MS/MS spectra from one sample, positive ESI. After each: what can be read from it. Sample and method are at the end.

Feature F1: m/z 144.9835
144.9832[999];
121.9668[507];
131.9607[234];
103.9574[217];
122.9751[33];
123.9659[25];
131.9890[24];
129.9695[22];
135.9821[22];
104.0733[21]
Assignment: Reads as inorganic or metal-containing ion. RT = 451 s

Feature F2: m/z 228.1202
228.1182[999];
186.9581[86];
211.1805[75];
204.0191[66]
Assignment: Best ion formula, uncertain: C9H19NNaO4+. This ion alone may not settle the call. RT = 459 s

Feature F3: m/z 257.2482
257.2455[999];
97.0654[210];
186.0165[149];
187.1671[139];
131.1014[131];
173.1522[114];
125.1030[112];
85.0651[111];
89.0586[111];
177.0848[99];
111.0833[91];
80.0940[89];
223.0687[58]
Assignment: Best ion formula, uncertain: C16H33O2+. RT = 460 s

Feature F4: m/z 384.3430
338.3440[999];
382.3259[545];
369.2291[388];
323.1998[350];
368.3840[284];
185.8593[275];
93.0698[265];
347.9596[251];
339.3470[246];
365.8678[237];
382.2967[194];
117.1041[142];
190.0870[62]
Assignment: Best ion formula, uncertain: C23H46NO3+. A better scan would help confirm this. RT = 465 s

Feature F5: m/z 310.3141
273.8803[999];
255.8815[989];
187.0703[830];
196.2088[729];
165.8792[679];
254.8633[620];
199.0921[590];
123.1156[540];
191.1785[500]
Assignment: Best ion formula, uncertain: C20H40NO+. A better scan would help confirm this. RT = 472 s

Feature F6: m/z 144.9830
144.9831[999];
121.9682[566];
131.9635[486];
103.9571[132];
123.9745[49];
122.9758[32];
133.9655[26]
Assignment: Reads as chromium adduct ion (CrC2H7NO3+). RT = 482 s

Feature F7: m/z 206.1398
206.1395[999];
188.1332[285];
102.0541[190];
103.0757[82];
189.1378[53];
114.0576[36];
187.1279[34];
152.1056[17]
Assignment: Ion formula C9H20NO4+; adduct and structure open. RT = 482 s

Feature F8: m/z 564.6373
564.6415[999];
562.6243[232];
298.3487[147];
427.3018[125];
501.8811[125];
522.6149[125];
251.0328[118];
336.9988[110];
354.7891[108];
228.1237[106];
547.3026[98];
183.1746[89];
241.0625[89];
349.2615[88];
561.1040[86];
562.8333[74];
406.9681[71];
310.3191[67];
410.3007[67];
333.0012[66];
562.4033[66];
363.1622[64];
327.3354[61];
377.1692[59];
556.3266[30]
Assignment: Best ion formula, uncertain: C39H82N+. A better scan would help confirm this. RT = 489 s

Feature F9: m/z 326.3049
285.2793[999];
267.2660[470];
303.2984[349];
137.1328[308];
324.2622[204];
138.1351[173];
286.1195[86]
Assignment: Best ion formula, uncertain: C20H40NO2+. RT = 494 s.
Possible structures for C20H36O2 [M+NH4]+ (probability): 3,7-Dimethyl-2,6-octadienyl decanoate, CCCCCCCCCC(=O)OCC=C(C)CCC=C(C)C, p=11%; not listed, p=89%
Assigned peaks: 137.1328 C10H17+ loss of C10H23NO2; 267.2660 C18H35O+ loss of C2H5NO; 285.2793 C18H37O2+ loss of C2H3N

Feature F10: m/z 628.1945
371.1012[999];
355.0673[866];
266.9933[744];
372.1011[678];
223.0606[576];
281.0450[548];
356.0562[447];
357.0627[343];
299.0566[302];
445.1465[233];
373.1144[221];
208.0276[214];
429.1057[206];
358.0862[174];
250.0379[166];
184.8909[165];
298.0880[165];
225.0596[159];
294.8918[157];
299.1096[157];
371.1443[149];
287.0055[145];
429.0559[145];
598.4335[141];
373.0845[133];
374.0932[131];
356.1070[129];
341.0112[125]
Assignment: Best ion formula, uncertain: C27H34NO16+. A better scan would help confirm this. RT = 496 s.
Assigned peaks: 223.0606 C11H11O5+; 225.0596 C7H13O8+; 250.0379 C4H12NO11+; 281.0450 C16H9O5+; 298.0880 C20H12NO2+; 299.0566 C16H11O6+; 371.1443 C21H23O6+; 373.1144 C16H21O10+; 374.0932 C11H20NO13+; 445.1465 C23H25O9+ loss of C4H9NO7

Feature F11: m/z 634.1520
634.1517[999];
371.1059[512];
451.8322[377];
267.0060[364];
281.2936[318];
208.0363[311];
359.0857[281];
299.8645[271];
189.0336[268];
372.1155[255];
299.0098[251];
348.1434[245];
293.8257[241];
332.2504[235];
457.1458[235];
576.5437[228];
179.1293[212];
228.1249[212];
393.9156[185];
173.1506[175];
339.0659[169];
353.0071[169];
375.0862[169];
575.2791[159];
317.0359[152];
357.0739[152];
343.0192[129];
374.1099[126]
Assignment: Best ion formula, uncertain: C27H30NaO16+. The selected precursor is its M+1 isotope peak. RT = 497 s

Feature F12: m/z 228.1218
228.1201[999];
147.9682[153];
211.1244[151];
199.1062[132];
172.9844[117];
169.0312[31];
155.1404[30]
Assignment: Ion formula C9H19NNaO4+; adduct and structure open. This ion alone may not settle the call. RT = 497 s

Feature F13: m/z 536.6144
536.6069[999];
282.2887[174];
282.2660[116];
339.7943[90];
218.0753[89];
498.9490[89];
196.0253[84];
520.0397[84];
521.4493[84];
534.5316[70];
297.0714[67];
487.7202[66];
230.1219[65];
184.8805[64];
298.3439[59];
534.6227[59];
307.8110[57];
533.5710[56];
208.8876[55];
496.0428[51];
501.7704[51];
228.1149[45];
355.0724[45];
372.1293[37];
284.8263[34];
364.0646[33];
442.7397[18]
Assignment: Best ion formula, uncertain: C37H78N+. A better scan would help confirm this. RT = 501 s

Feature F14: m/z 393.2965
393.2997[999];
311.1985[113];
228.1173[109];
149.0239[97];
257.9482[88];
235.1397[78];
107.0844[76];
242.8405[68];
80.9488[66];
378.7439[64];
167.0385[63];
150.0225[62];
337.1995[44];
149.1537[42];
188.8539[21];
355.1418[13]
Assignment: Best ion formula, uncertain: C24H41O4+. A better scan would help confirm this. RT = 506 s

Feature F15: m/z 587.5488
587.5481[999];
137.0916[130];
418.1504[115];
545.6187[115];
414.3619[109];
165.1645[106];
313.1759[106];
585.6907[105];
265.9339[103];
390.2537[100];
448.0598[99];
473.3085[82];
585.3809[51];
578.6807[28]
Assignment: Ion formula C36H72N2NaO2+; adduct and structure open. This ion alone may not settle the call. RT = 510 s

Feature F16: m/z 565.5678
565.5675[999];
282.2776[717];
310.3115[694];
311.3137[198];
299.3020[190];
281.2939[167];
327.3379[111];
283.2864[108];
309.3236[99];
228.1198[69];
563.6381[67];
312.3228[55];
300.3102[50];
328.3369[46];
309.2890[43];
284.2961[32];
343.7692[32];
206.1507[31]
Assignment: [M+H]+ of C36H72N2O2; probably N-[2-(hexadecanoylamino)ethyl]octadecanamide, CCCCCCCCCCCCCCCCCC(=O)NCCNC(=O)CCCCCCCCCCCCCCC or a near isomer. RT = 511 s.
Possible structures for C36H72N2O2 [M+H]+ (probability): N-[2-(hexadecanoylamino)ethyl]octadecanamide, CCCCCCCCCCCCCCCCCC(=O)NCCNC(=O)CCCCCCCCCCCCCCC, p=72%; not listed, p=28%
Assigned peaks: 281.2939 C18H37N2+; 282.2776 C18H36NO+; 284.2961 C18H38NO+; 299.3020 C18H39N2O+; 309.2890 C19H37N2O+; 309.3236 C20H41N2+; 310.3115 C20H40NO+; 312.3228 C20H42NO+; 327.3379 C20H43N2O+; 565.5675 C36H73N2O2+ (precursor)

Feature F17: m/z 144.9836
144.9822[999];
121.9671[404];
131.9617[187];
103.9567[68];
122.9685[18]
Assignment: Best ion formula, uncertain: C5H2N2NaS+. A better scan would help confirm this. RT = 515 s

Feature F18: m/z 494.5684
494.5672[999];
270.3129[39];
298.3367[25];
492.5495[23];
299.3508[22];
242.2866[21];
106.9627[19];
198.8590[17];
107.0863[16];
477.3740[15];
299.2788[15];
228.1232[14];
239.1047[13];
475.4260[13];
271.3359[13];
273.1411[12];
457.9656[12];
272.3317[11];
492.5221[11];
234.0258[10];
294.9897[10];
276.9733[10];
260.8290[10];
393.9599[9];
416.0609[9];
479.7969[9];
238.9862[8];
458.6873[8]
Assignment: Best ion formula, uncertain: C34H72N+. A better scan would help confirm this. RT = 516 s

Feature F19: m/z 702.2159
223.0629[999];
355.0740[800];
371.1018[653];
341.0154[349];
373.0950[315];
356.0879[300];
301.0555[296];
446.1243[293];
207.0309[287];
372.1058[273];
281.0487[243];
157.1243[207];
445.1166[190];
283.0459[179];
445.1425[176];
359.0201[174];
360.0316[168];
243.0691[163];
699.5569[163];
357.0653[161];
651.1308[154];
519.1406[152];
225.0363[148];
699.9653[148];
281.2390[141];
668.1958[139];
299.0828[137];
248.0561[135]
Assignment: Reads as siloxane background ion. A better scan would help confirm this. RT = 524 s

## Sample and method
MS platform: maXis
Study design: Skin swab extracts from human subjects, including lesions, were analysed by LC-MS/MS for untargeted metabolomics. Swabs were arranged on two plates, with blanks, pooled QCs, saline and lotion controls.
Sample metadata: run type: blank
Dataset: skin swabs
Keywords: skin swabs, lesions
